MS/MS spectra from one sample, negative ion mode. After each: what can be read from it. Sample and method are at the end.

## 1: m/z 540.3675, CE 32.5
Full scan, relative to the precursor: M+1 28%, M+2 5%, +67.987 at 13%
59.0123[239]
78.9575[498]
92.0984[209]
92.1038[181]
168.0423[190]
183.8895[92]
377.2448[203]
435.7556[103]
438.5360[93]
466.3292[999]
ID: A weak lead: PC O-16:0, C24H52NO6P, [M+CH3COO]-. Confidence 0.59. Retention time: 149 s.
Peak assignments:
m/z 466.3292 C23H49NO6P-
m/z 377.2448 C19H38O5P-
m/z 168.0423 C4H11NO4P-

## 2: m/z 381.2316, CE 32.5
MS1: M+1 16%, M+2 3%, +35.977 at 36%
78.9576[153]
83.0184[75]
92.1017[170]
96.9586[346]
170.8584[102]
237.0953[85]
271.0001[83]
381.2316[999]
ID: Ion formula probably C18H37O6S-. This scan alone may not settle the call. Retention time: 136 s.

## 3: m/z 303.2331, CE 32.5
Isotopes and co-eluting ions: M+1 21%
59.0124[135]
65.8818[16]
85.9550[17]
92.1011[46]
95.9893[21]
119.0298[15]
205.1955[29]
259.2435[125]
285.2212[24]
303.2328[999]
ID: Ion formula C20H31O2-; adduct and structure open. This scan alone may not settle the call. Retention time: 154 s.

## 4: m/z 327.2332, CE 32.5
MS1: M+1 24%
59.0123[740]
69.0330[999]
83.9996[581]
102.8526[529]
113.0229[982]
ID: Ion formula probably C22H31O2-. Much of the strong signal is not assigned to this ion. Retention time: 150 s.

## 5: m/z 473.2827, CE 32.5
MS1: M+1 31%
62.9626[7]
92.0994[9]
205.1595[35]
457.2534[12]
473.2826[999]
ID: Ion formula probably C28H42O4P-. This scan alone may not settle the call. Confidence 0.70. Retention time: 144 s.
Candidates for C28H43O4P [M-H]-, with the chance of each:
CC(C)(C)CC(C)(C)c1ccc(OP(=O)(O)Oc2ccc(C(C)(C)CC(C)(C)C)cc2)cc1: 14%
bis(4-octylphenyl) hydrogen phosphate, CCCCCCCCc1ccc(OP(=O)(O)Oc2ccc(CCCCCCCC)cc2)cc1: 6%
bis(2,4-ditert-butylphenyl) hydrogen phosphate, CC(C)(C)c1ccc(OP(=O)(O)Oc2ccc(C(C)(C)C)cc2C(C)(C)C)c(C(C)(C)C)c1: 5%
bis(2,6-dibutylphenyl) hydrogen phosphate, CCCCc1cccc(CCCC)c1OP(=O)(O)Oc1c(CCCC)cccc1CCCC: 5%
bis(2,3-dibutylphenyl) hydrogen phosphate, CCCCc1cccc(OP(=O)(O)Oc2cccc(CCCC)c2CCCC)c1CCCC: 4%
not listed: 66%
Peak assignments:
m/z 473.2826 C28H42O4P- (precursor)
m/z 205.1595 C14H21O-

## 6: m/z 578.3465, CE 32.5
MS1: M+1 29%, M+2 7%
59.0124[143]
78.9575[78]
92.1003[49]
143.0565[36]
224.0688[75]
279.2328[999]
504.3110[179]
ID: A weak lead: LPC 18:2, C26H50NO7P, [M+CH3COO]-. This scan alone may not settle the call. Confidence 0.63. Retention time: 136 s.
Peak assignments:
m/z 279.2328 C18H31O2-
m/z 224.0688 C7H15NO5P-

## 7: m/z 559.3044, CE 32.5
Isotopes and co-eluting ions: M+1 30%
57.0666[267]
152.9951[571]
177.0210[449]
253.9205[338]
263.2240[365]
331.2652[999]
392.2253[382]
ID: Ion formula probably C28H48O9P-. This scan alone may not settle the call. Retention time: 143 s.

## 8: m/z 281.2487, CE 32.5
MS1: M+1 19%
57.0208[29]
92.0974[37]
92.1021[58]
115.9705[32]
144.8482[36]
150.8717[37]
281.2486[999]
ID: Ion formula probably C18H33O2-. Retention time: 142 s.

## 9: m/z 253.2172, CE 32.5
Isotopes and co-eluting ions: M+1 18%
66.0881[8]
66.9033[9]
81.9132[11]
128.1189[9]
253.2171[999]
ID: Ion formula C16H29O2-; adduct and structure open. Retention time: 150 s.

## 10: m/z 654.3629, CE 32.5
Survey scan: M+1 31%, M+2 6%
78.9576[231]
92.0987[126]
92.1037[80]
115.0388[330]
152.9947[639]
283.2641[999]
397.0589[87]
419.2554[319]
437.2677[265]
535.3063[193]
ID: A weak lead: PS 23:0, C29H56NO10P, [M+HCOO]-. Confidence 0.65. Retention time: 144 s.
Peak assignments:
m/z 535.3063 C29H46NO6P-•
m/z 419.2554 C21H40O6P-
m/z 283.2641 C18H35O2-
m/z 152.9947 C3H6O5P-
m/z 115.0388 C5H7O3-

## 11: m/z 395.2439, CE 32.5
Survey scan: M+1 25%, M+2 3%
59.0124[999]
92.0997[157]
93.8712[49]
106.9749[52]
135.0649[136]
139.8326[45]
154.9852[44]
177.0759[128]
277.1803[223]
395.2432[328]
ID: Ion formula probably C22H35O6-. This scan alone may not settle the call. Retention time: 149 s.

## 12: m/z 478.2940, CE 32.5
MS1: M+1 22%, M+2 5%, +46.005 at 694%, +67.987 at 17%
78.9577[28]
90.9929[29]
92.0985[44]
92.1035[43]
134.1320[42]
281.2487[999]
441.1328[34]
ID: Ion formula probably C23H45NO7P-. Likely class: Glycerophospholipids. Confidence 0.68. Retention time: 145 s.
Peak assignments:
m/z 281.2487 C18H33O2-

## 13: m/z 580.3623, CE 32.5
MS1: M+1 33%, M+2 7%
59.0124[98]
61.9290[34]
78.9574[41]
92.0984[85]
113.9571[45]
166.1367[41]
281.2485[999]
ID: Ion formula probably C28H55NO9P-. Confidence 0.63. Retention time: 143 s.
Peak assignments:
m/z 281.2485 C18H33O2-

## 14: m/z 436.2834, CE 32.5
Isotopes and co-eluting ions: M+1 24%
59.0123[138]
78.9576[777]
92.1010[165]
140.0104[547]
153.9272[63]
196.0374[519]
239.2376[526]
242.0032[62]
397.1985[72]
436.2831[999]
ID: Ion formula C21H43NO6P-; adduct and structure open. Likely class: Glycerophospholipids. This scan alone may not settle the call. Confidence 0.96. Retention time: 151 s.
Peak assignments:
m/z 436.2831 C21H43NO6P- (precursor)
m/z 239.2376 C16H31O-
m/z 196.0374 C5H11NO5P-
m/z 140.0104 C2H7NO4P-

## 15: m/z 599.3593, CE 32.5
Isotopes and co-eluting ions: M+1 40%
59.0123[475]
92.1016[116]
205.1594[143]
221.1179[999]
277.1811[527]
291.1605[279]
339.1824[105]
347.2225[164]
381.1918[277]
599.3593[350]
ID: Ion C35H51O8-, likely [M-H]- of C35H52O8; structure open. Likely class: Benzene and substituted derivatives. Confidence 0.86. Retention time: 139 s.
Candidates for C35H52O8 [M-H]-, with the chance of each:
CC(C)(C)c1cc(CCC(=O)OCC(CO)(CO)COC(=O)CCc2cc(C(C)(C)C)c(O)c(C(C)(C)C)c2)ccc1O (in silico): 16%
not listed: 84%
Peak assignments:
m/z 599.3593 C35H51O8- (precursor)
m/z 381.1918 C20H29O7-
m/z 347.2225 C21H31O4-
m/z 277.1811 C17H25O3-
m/z 221.1179 C13H17O3-
m/z 205.1594 C14H21O-

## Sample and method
Sample origin: Homo sapiens
Acquired on: Thermo Q Exactive Orbitrap
Study design: Human CD34+ derived erythroid cells were CRISPR edited to delete GLUT1 (SLC2A1) or given a non-targeting guide, then differentiated into reticulocytes. Metabolomics and lipidomics were run to find metabolic changes from GLUT1 absence.
Extract: MeOH:MeCN:H2O (5:3:2)
Material: cultured CD34+-derived reticulocytes
Method: lipidomics, negative mode
Study: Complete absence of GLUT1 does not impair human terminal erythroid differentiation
